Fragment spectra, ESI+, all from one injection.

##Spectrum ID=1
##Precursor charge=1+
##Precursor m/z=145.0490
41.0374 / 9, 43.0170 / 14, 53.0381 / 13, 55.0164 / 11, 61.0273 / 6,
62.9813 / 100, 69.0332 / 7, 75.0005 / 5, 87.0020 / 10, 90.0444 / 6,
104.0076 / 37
The ion is C6H9O4+. Some main peaks are unassigned, so the spectrum may be mixed. It comes off at 43 s.

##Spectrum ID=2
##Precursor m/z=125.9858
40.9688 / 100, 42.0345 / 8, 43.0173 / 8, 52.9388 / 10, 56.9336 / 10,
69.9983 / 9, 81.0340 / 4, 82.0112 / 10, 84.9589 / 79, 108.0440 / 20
Likely inorganic or metal-containing ion. It comes off at 45 s.

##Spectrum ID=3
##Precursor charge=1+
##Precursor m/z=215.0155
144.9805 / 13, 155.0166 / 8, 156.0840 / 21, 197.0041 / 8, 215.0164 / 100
Best ion formula, uncertain: C6H8NaO7+. It comes off at 45 s.

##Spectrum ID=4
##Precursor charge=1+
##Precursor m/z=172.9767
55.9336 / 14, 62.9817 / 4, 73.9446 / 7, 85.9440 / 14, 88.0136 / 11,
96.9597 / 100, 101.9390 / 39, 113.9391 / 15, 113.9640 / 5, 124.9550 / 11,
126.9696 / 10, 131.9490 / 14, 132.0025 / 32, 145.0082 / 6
Likely inorganic or metal-containing ion. It comes off at 45 s.

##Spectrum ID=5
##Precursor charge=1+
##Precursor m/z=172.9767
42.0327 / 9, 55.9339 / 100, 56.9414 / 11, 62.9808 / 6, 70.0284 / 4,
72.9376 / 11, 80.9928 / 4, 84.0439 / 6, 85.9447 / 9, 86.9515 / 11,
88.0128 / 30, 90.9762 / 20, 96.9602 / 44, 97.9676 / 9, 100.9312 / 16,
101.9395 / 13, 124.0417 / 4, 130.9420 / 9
Likely inorganic or metal-containing ion. It comes off at 45 s.

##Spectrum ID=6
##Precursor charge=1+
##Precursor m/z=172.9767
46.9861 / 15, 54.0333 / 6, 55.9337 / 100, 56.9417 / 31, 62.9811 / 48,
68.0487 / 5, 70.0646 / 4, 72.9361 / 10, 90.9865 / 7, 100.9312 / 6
Likely inorganic or metal-containing ion. It comes off at 46 s.

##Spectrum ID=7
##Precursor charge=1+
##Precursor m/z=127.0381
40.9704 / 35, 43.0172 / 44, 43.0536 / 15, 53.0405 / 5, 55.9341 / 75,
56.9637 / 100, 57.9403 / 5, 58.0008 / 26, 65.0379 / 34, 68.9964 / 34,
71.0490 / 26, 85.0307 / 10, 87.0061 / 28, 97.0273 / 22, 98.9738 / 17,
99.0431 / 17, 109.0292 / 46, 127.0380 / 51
The ion is C6H7O3+. Class: Pyrans. This scan alone may not settle the call. It comes off at 46 s.
Peak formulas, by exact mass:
  m/z 43.0172 C2H3O+ (loss of C4H4O2)
  m/z 43.0536 C3H7+ (loss of C3O3)
  m/z 65.0379 C5H5+ (loss of CH2O3)
  m/z 68.9964 C3HO2+ (loss of C3H6O)
  m/z 71.0490 C4H7O+ (loss of C2O2)
  m/z 87.0061 C3H3O3+ (loss of C3H4)
  m/z 97.0273 C5H5O2+ (loss of CH2O)
  m/z 99.0431 C5H7O2+ (loss of CO)
  m/z 109.0292 C6H5O2+ (loss of H2O)
  m/z 127.0380 C6H7O3+ (precursor)

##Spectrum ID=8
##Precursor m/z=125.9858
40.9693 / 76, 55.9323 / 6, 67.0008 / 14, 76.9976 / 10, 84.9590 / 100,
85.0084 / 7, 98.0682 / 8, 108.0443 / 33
Likely inorganic or metal-containing ion. It comes off at 46 s.

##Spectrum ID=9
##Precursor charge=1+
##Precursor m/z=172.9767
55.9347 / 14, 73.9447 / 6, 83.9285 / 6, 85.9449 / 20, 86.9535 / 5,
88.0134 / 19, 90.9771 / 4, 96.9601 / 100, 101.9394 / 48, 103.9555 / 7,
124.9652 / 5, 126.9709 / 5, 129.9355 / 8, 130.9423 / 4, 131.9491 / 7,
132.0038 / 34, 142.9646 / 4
Likely inorganic or metal-containing ion. It comes off at 47 s.

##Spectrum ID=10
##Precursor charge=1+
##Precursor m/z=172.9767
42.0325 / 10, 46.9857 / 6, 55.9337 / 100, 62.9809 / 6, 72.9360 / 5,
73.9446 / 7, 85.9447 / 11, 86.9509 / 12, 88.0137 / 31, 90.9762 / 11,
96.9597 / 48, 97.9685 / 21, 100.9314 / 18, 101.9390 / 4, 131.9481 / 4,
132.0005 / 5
Likely inorganic or metal-containing ion. It comes off at 47 s.

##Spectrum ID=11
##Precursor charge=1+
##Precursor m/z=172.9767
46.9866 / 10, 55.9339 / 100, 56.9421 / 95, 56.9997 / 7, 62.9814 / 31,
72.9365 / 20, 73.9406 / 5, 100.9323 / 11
Likely inorganic or metal-containing ion. It comes off at 48 s.

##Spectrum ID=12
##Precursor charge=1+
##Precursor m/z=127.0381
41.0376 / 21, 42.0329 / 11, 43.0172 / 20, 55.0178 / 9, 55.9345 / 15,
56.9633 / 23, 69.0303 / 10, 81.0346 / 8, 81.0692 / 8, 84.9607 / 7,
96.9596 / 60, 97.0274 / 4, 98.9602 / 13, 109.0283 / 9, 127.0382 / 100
The ion is C6H7O3+. This scan alone may not settle the call. It comes off at 48 s.

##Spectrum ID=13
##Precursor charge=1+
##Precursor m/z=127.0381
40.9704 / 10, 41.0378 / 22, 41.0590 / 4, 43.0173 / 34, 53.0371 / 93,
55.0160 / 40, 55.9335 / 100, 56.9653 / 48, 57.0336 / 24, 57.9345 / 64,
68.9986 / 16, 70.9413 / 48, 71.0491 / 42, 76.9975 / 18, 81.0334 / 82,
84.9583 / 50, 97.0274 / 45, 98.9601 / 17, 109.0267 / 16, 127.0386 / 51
The ion is C6H7O3+. It comes off at 48 s.
Peak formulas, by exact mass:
  m/z 41.0378 C3H5+ (loss of C3H2O3)
  m/z 43.0173 C2H3O+ (loss of C4H4O2)
  m/z 53.0371 C4H5+ (loss of C2H2O3)
  m/z 55.0160 C3H3O+ (loss of C3H4O2)
  m/z 57.0336 C3H5O+ (loss of C3H2O2)
  m/z 68.9986 C3HO2+ (loss of C3H6O)
  m/z 71.0491 C4H7O+ (loss of C2O2)
  m/z 81.0334 C5H5O+ (loss of CH2O2)
  m/z 97.0274 C5H5O2+ (loss of CH2O)
  m/z 109.0267 C6H5O2+ (loss of H2O)
  m/z 127.0386 C6H7O3+ (precursor)

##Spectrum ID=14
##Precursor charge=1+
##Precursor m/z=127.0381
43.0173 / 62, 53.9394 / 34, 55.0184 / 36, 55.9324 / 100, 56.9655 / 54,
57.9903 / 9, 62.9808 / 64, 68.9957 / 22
Best ion formula, uncertain: C6H7O3+. Some main peaks are unassigned, so the spectrum may be mixed. It comes off at 48 s.

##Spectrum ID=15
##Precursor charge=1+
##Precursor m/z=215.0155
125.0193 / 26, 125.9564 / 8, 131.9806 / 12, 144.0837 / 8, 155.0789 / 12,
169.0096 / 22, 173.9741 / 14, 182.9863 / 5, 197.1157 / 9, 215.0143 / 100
Likely formula C6H8O7 ([M+Na]+, ion C6H8NaO7+). It comes off at 48 s.
Ranked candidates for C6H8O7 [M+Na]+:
  Citric acid, O=C(O)CC(O)(CC(=O)O)C(=O)O: 0.47
  something else: 0.53
Peak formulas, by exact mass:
  m/z 125.0193 C4H6NaO3+ (loss of C2H2O4)
  m/z 169.0096 C5H6NaO5+ (loss of CH2O2)
  m/z 215.0143 C6H8NaO7+ (precursor)

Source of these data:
Source: Penicillium atrosanguineum
Mass spectrometer: 6545 Q-TOF LC/MS
Run details: time: 11 days; extract: methanol 1:1; genotype: wild type; strain: 34669; medium: MEA
Title: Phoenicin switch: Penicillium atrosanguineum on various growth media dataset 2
Keywords: Penicillium, phoenicin
Accession: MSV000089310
